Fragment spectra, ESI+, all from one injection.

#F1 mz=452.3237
107.071, 9.9% C4H11O3+; 145.123, 66.0% C8H17O2+ (piece *CCOCCOCCCC); 155.071, 62.9% C8H11O3+; 157.087, 19.9% C8H13O3+; 163.134, 100.0% C8H19O3+ (piece *OCCOCCOCCCC); 173.082, 12.6% C8H13O4+; 217.108, 37.5% C10H17O5+; 255.161, 30.5%; 261.135, 14.0%; 317.198, 55.6%
Result: [M+NH4]+ of C22H42O8, probably Bis[2-(2-butoxyethoxy)ethyl] hexandioate, CCCCOCCOCCOC(=O)CCCCC(=O)OCCOCCOCCCC. (p = 0.72). RT = 4.9 min.
Candidates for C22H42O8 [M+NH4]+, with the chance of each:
- Bis[2-(2-butoxyethoxy)ethyl] hexandioate, CCCCOCCOCCOC(=O)CCCCC(=O)OCCOCCOCCCC (0.72)
- bis[2-[2-(2-methylpropoxy)ethoxy]ethyl] hexanedioate, CC(C)COCCOCCOC(=O)CCCCC(=O)OCCOCCOCC(C)C (0.07)
- bis[2-(2-butoxyethoxy)ethyl] 3-methylpentanedioate, CCCCOCCOCCOC(=O)CC(C)CC(=O)OCCOCCOCCCC (0.03)
- something else (0.18)

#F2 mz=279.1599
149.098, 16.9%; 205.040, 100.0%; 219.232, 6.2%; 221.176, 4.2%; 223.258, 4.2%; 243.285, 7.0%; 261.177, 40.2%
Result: Ion formula C16H23O4+; adduct and structure open. This scan alone may not settle the call. Much of the strong signal is not assigned to this ion. RT = 5.3 min

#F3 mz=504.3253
275.024, 4.3%; 319.110, 5.4% C17H20O4P+; 375.174, 100.0% C21H28O4P+; 431.236, 70.3% C25H36O4P+ (loss of C4H11N); 487.300, 17.7% C29H44O4P+ (loss of NH3)
Result: Ion formula probably C29H47NO4P+. (p = 0.59). RT = 6.0 min.
Candidates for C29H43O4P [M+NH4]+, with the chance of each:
- CC(C)(C)c1cc2c(c(C(C)(C)C)c1)OP(=O)(O)Oc1c(cc(C(C)(C)C)cc1C(C)(C)C)C2 (0.47)
- something else (0.53)

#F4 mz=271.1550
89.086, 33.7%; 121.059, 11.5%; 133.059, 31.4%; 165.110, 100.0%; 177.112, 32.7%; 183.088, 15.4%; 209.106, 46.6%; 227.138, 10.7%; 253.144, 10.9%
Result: Ion formula C14H23O5+; adduct and structure open. This scan alone may not settle the call. Much of the strong signal is not assigned to this ion. RT = 6.2 min

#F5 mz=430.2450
123.117, 17.5% C9H15+; 159.066, 5.3% C7H11O4+ (piece *CCOC(=O)CCC(=O)OC); 176.093, 5.2% C7H14NO4+; 216.124, 100.0% C10H18NO4+; 242.140, 4.6% C12H20NO4+; 430.246, 31.6% precursor
Result: [M+H]+ of C21H35NO8, probably COC(=O)CCC(=O)OCCN1C(C)(C)CC(OC(=O)CCC(=O)OC)CC1(C)C. Class: Carboxylic acids and derivatives. (p = 0.77). RT = 3.9 min.
Candidates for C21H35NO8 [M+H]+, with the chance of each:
- COC(=O)CCC(=O)OCCN1C(C)(C)CC(OC(=O)CCC(=O)OC)CC1(C)C (0.77)
- something else (0.23)

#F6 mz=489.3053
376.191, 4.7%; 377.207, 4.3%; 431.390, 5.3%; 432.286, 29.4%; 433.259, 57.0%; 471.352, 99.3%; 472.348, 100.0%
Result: Ion formula probably C29H44O4P+. What was isolated is the M+2 isotope of that ion. RT = 6.0 min

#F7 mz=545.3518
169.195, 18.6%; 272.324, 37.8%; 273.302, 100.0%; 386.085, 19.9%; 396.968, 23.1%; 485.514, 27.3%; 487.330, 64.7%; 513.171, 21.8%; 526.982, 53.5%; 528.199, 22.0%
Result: Ion formula probably C31H50N2O4P+. Another ion of the same compound would help confirm this. RT = 5.4 min

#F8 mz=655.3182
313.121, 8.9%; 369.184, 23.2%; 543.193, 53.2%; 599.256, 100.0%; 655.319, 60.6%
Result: Neutral losses: C4H8 to 599.256. Ranked ion formulas (unconfirmed): C33H53O9P2+ 0.16. RT = 5.3 min

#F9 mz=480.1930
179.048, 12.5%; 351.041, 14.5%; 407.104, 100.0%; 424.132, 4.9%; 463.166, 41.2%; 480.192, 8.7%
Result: Neutral losses: NH3 to 463.166. Ranked ion formulas (unconfirmed): C24H31N3NaO4S+ 0.28. RT = 4.1 min

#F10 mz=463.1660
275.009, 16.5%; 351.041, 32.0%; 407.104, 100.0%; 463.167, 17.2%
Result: Neutral losses: C4H8 to 407.104. Ranked ion formulas (unconfirmed): C21H27N4O6S+ 0.21. RT = 4.2 min

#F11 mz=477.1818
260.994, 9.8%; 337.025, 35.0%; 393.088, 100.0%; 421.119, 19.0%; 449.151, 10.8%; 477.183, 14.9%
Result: Neutral losses: C2H4 to 449.151, C4H8 to 421.119. Ranked ion formulas (unconfirmed): C22H29N4O6S+ 0.18. RT = 4.7 min

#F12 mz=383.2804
121.065, 100.0% C8H9O+; 133.087, 45.1%; 147.081, 11.7% C10H11O+; 165.092, 89.5% C10H13O2+; 177.113, 9.3%; 183.102, 8.2% C10H15O3+; 209.118, 26.0% C12H17O3+; 233.191, 17.9% C16H25O+ (piece *CCOc1ccc(C(C)(C)CC(C)(C)C)cc1); 271.155, 85.4% C14H23O5+ (piece *c1ccc(OCCOCCOCCOCCO)cc1); 277.218, 17.4% C18H29O2+ (piece *CCOCCOc1ccc(C(C)(C)CC(C)(C)C)cc1)
Result: [M+H]+ of C22H38O5, probably Triton X-45(n=4), CC(C)(C)CC(C)(C)c1ccc(OCCOCCOCCOCCO)cc1. Class: Benzene and substituted derivatives. (p = 0.75). RT = 6.2 min.
Candidates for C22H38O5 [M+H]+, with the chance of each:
- Triton X-45(n=4), CC(C)(C)CC(C)(C)c1ccc(OCCOCCOCCOCCO)cc1 (0.75)
- something else (0.25)

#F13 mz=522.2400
448.543, 9.8%; 449.150, 100.0% C28H21N2O4+ (loss of C4H11N); 462.324, 6.4%; 466.145, 13.9%; 467.168, 4.9%; 504.352, 22.4%; 505.225, 44.3%; 513.422, 5.9%
Result: Ion formula probably C32H32N3O4+. (p = 0.69). RT = 5.0 min

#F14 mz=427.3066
121.065, 100.0% C8H9O+; 133.087, 81.9%; 147.081, 18.8% C10H11O+; 165.092, 94.6% C10H13O2+; 177.113, 12.8%; 209.118, 32.7% C12H17O3+; 233.191, 45.9% C16H25O+; 271.155, 7.8% C14H23O5+; 277.217, 50.6% C18H29O2+; 315.182, 49.5% C16H27O6+
Result: [M+H]+ of C24H42O6; best candidate, uncertain: CC(C)(C)CC(C)(C)c1ccc(OCCOCCOCCOCCOCCO)cc1. Class: Benzene and substituted derivatives. (p = 0.69). RT = 6.1 min.
Candidates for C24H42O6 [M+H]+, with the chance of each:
- CC(C)(C)CC(C)(C)c1ccc(OCCOCCOCCOCCOCCO)cc1 (0.69)
- CCCCCC(C)(C)c1ccc(OCCOCCOCCOCCOCCO)cc1 (0.04)
- something else (0.27)

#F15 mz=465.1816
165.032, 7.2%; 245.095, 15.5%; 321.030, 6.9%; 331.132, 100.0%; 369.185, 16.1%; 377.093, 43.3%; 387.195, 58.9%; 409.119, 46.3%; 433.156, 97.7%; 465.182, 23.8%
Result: Neutral losses: CH4O to 433.156, C4H8 to 409.119. Ranked ion formulas (unconfirmed): C20H35O8P2+ 0.55. Top candidate: [M+H]+ of C20H34O8P2. Assuming C20H35O8P2+: peaks explained: 433.156 C19H31O7P2+, 409.119 C16H27O8P2+, 377.093 C15H23O7P2+, 369.185 C19H30O5P+, 321.030 C11H15O7P2+, 245.095 C11H18O4P+, 165.032 C5H10O4P+. RT = 4.2 min

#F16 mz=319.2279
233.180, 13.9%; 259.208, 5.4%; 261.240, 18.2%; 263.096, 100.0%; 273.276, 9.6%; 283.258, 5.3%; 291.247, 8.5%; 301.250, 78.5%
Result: Ion formula C20H31O3+; adduct and structure open. This scan alone may not settle the call. Much of the strong signal is not assigned to this ion. RT = 5.4 min

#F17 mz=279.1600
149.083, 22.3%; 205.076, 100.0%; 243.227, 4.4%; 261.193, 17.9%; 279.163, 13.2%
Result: Ion formula C16H23O4+; adduct and structure open. This scan alone may not settle the call. Much of the strong signal is not assigned to this ion. RT = 6.0 min

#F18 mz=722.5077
121.065, 10.8% C8H9O+; 131.071, 10.2% C6H11O3+; 133.087, 100.0% C6H13O3+; 147.081, 11.0% C10H11O+; 165.092, 16.3% C10H13O2+; 177.113, 31.0% C8H17O4+; 247.207, 42.7% C17H27O+; 273.223, 9.8% C19H29O+; 291.233, 81.1% C19H31O2+; 335.260, 8.6% C21H35O3+
Result: Tentatively CCCCCCCCCc1ccc(OCCOCCOCCOCCOCCOCCOCCOCCOCCOCCOCCO)cc1 or a related isomer (C37H68O12, [M+NH4]+). Class: Phenol ethers. (p = 0.53). RT = 6.2 min.
Candidates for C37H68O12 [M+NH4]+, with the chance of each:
- CCCCCCCCCc1ccc(OCCOCCOCCOCCOCCOCCOCCOCCOCCOCCOCCO)cc1 (0.39)
- CCCCCCC(C)(C)c1ccc(OCCOCCOCCOCCOCCOCCOCCOCCOCCOCCOCCO)cc1 (0.05)
- CCC(C)CCC(CC)c1ccc(OCCOCCOCCOCCOCCOCCOCCOCCOCCOCCOCCO)cc1 (0.05)
- CCCCCC(C)(CC)c1ccc(OCCOCCOCCOCCOCCOCCOCCOCCOCCOCCOCCO)cc1 (0.04)
- something else (0.47)

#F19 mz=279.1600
95.086, 8.8% C7H11+; 109.102, 11.3% C8H13+; 121.101, 8.3% C9H13+; 123.081, 10.2% C8H11O+; 123.117, 9.9% C9H15+; 137.097, 14.6% C9H13O+; 149.024, 100.0% C8H5O3+; 261.186, 12.7%; 261.223, 14.1%; 279.156, 60.1% precursor
Result: Likely formula C16H22O4 ([M+H]+, ion C16H23O4+). Class: Benzene and substituted derivatives. (p = 1.00). RT = 4.9 min.
Candidates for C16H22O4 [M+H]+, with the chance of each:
- Dibutyl phthalate, CCCCOC(=O)c1ccccc1C(=O)OCCCC (0.15)
- Octyl hydrogen phthalate, CCCCCCCCOC(=O)c1ccccc1C(=O)O (0.04)
- something else (0.81)

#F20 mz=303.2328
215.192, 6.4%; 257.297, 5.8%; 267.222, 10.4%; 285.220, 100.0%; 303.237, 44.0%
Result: Ion formula C20H31O2+; adduct and structure open. This scan alone may not settle the call. RT = 5.8 min

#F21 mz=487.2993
319.111, 18.1% C17H20O4P+; 375.174, 100.0% C21H28O4P+; 431.236, 14.9% C25H36O4P+ (loss of C4H8)
Result: [M+H]+ of C29H43O4P; best candidate, uncertain: CC(C)(C)c1cc2c(c(C(C)(C)C)c1)OP(=O)(O)Oc1c(cc(C(C)(C)C)cc1C(C)(C)C)C2. (p = 0.54). RT = 5.1 min.
Candidates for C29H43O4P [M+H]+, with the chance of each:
- CC(C)(C)c1cc2c(c(C(C)(C)C)c1)OP(=O)(O)Oc1c(cc(C(C)(C)C)cc1C(C)(C)C)C2 (0.54)
- CC(C)(C)c1ccc2c(C(C)(C)C)c1Cc1c(C(C)(C)C)ccc(c1C(C)(C)C)OP(=O)(O)O2 (0.04)
- COP1(=O)Oc2c(cc(C(C)(C)C)cc2C(C)(C)C)-c2cc(C(C)(C)C)cc(C(C)(C)C)c2O1 (0.04)
- CC(C)(C)c1cc2c(c(C(C)(C)C)c1)Cc1c(cc(C(C)(C)C)cc1C(C)(C)C)OP(=O)(O)O2 (0.04)
- something else (0.34)

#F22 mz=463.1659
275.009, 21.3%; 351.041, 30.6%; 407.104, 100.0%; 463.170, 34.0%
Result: Neutral losses: C4H8 to 407.104. Ranked ion formulas (unconfirmed): C21H27N4O6S+ 0.21. RT = 3.7 min

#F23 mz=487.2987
319.111, 18.0% C17H20O4P+; 375.174, 100.0% C21H28O4P+; 431.236, 15.5% C25H36O4P+ (loss of C4H8)
Result: [M+H]+ of C29H43O4P; best candidate, uncertain: CC(C)(C)c1cc2c(c(C(C)(C)C)c1)OP(=O)(O)Oc1c(cc(C(C)(C)C)cc1C(C)(C)C)C2. Class: Organic phosphoric acids and derivatives. (p = 0.54). RT = 5.5 min.
Candidates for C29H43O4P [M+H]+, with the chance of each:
- CC(C)(C)c1cc2c(c(C(C)(C)C)c1)OP(=O)(O)Oc1c(cc(C(C)(C)C)cc1C(C)(C)C)C2 (0.54)
- CC(C)(C)c1ccc2c(C(C)(C)C)c1Cc1c(C(C)(C)C)ccc(c1C(C)(C)C)OP(=O)(O)O2 (0.04)
- COP1(=O)Oc2c(cc(C(C)(C)C)cc2C(C)(C)C)-c2cc(C(C)(C)C)cc(C(C)(C)C)c2O1 (0.04)
- CC(C)(C)c1cc2c(c(C(C)(C)C)c1)Cc1c(cc(C(C)(C)C)cc1C(C)(C)C)OP(=O)(O)O2 (0.04)
- something else (0.34)

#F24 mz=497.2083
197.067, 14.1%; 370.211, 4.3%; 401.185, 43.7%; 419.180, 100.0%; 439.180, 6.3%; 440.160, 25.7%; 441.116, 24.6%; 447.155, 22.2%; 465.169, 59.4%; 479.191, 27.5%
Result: Ion formula probably C25H30ClN6O3+. This scan alone may not settle the call. RT = 4.3 min

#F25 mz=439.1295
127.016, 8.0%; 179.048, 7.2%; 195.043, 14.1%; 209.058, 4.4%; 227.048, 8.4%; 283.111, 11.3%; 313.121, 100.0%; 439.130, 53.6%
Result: Ranked ion formulas (unconfirmed): C17H29O9P2+ 0.45. RT = 4.4 min

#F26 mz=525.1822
147.118, 5.8% C11H15+; 239.048, 6.3% C11H12O4P+; 337.026, 58.8% C11H15O8P2+; 413.057, 37.9% C17H19O8P2+; 469.119, 100.0% C21H27O8P2+ (loss of C4H8); 525.183, 49.4% precursor
Result: Ion formula probably C25H35O8P2+. (p = 0.67). RT = 5.2 min.
Candidates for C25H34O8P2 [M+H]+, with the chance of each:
- CC(C)(C)c1ccc(OP2(=O)OCC3(COP(=O)(Oc4ccccc4)OC3)CO2)c(C(C)(C)C)c1 (in silico) (0.13)
- something else (0.87)

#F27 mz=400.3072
121.065, 44.0% C8H9O+; 133.086, 29.2%; 165.092, 56.4% C10H13O2+; 177.114, 7.3%; 199.077, 5.9%; 209.118, 19.7% C12H17O3+; 227.129, 8.8%; 233.191, 7.7%; 271.155, 100.0% C14H23O5+; 277.214, 5.1%
Result: Tentatively Triton X-45(n=4), CC(C)(C)CC(C)(C)c1ccc(OCCOCCOCCOCCO)cc1 or a related isomer (C22H38O5, [M+NH4]+). (p = 0.52). RT = 4.0 min.
Candidates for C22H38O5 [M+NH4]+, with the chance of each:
- Triton X-45(n=4), CC(C)(C)CC(C)(C)c1ccc(OCCOCCOCCOCCO)cc1 (0.43)
- CCCCCC(C)(C)c1ccc(OCCOCCOCCOCCO)cc1 (0.04)
- something else (0.53)

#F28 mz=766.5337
121.065, 10.0% C8H9O+; 131.071, 10.5% C6H11O3+; 133.087, 100.0% C6H13O3+; 147.081, 11.2% C10H11O+; 165.092, 14.3% C10H13O2+; 175.097, 7.6% C8H15O4+; 177.113, 29.3% C8H17O4+; 247.207, 45.8% C17H27O+; 273.223, 10.1% C19H29O+; 291.233, 80.1% C19H31O2+
Result: Tentatively CCCCCCCCCc1ccc(OCCOCCOCCOCCOCCOCCOCCOCCOCCOCCOCCOCCO)cc1 or a related isomer (C39H72O13, [M+NH4]+). Class: Phenol ethers. (p = 0.53). RT = 6.2 min.
Candidates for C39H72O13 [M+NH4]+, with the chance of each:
- CCCCCCCCCc1ccc(OCCOCCOCCOCCOCCOCCOCCOCCOCCOCCOCCOCCO)cc1 (0.36)
- CCC(C)CCC(CC)c1ccc(OCCOCCOCCOCCOCCOCCOCCOCCOCCOCCOCCOCCO)cc1 (0.04)
- CCCCCCC(C)(C)c1ccc(OCCOCCOCCOCCOCCOCCOCCOCCOCCOCCOCCOCCO)cc1 (0.03)
- something else (0.57)

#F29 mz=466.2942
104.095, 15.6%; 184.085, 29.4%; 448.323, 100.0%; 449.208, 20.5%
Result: Ion formula C22H45NO7P+; adduct and structure open. This scan alone may not settle the call. Much of the strong signal is not assigned to this ion. RT = 5.1 min

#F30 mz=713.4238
123.117, 10.2% C9H15+; 216.124, 100.0% C10H18NO4+; 242.140, 4.7% C12H20NO4+; 298.203, 38.0% C16H28NO4+; 499.304, 34.9% C25H43N2O8+; 713.425, 92.5% precursor
Result: Ion formula probably C36H61N2O12+. (p = 0.67). RT = 5.6 min

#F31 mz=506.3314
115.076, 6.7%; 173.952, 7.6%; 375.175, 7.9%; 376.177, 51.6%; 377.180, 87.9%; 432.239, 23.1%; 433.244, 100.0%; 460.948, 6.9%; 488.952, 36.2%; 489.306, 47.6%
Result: Ion formula probably C29H47NO4P+. What was isolated is the M+2 isotope of that ion. RT = 5.7 min

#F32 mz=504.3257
104.107, 7.2%; 217.099, 5.8% C10H18O3P+; 319.111, 5.8% C17H20O4P+; 375.174, 100.0% C21H28O4P+; 431.236, 71.5% C25H36O4P+ (loss of C4H11N); 445.177, 4.2%; 487.299, 17.4% C29H44O4P+ (loss of NH3)
Result: Ion formula probably C29H47NO4P+. (p = 0.59). RT = 5.0 min.
Candidates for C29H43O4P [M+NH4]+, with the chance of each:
- CC(C)(C)c1cc2c(c(C(C)(C)C)c1)OP(=O)(O)Oc1c(cc(C(C)(C)C)cc1C(C)(C)C)C2 (0.47)
- something else (0.53)

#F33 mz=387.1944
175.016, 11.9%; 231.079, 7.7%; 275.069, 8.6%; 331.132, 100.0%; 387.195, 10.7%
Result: Neutral losses: C4H8 to 331.132. Ranked ion formulas (unconfirmed): C19H32O6P+ 0.42. RT = 4.1 min

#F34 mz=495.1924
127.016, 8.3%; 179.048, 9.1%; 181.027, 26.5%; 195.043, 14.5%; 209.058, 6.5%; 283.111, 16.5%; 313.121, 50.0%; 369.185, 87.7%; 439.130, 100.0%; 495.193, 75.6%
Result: Neutral losses: C4H8 to 439.130. Ranked ion formulas (unconfirmed): C21H37O9P2+ 0.62. Top candidate: [M+H]+ of C21H36O9P2. Assuming C21H37O9P2+: main product ions: 439.130 C17H29O9P2+, 369.185 C19H30O5P+, 313.121 C15H22O5P+, 283.111 C14H20O4P+, 209.058 C7H14O5P+, 195.043 C6H12O5P+, 181.027 C5H10O5P+, 179.048 C6H12O4P+, 127.016 C2H8O4P+. RT = 4.1 min

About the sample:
Organism or sample type: Homo sapiens
MS platform: LTQ Velos ETD
Sample metadata: material: cerebrospinal fluid; method: lipidomics LC-MS/MS positive mode; clinical group: reference population (no known metabolic disease)
Data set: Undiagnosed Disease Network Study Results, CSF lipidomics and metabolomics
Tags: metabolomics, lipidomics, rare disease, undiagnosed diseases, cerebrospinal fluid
